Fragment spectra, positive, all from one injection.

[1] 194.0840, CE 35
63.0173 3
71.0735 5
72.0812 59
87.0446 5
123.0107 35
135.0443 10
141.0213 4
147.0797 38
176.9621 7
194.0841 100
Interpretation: Ion formula probably C7H16NO3S+. (p = 0.77). Observed at 878 s.
Assigned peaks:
  m/z 72.0812 C4H10N+
  m/z 87.0446 C4H7O2+
  m/z 123.0107 C3H7O3S+
  m/z 194.0841 precursor

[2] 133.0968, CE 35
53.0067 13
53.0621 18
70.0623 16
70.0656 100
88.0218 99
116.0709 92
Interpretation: [M+H]+ of C5H12N2O2; a weak lead is Ornithine, NCCCC(N)C(=O)O or something close to it. (p = 0.60). Observed at 881 s.
Assigned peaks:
  m/z 70.0656 C4H8N+
  m/z 116.0709 C5H10NO2+
Chance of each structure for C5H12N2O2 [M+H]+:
  Ornithine, NCCCC(N)C(=O)O 0.29
  none of these 0.71

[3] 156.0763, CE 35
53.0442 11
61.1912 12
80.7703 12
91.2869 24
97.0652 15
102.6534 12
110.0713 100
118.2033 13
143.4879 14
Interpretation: Likely formula C6H9N3O2 ([M+H]+, ion C6H10N3O2+). Observed at 881 s.

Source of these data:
Species: Mus musculus
Acquired on: Thermo Q Exactive Orbitrap
Study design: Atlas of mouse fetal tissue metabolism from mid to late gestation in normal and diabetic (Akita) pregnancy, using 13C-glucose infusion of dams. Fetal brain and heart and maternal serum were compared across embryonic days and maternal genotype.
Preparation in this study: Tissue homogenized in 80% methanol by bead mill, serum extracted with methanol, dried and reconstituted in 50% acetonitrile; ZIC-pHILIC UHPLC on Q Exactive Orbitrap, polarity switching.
Material: maternal serum
Treatment: 13C-glucose infusion of dam for 3 hours
Time: embryonic day 18
Health: normal pregnancy (euglycemic)
Genotype: wild type dam
Title: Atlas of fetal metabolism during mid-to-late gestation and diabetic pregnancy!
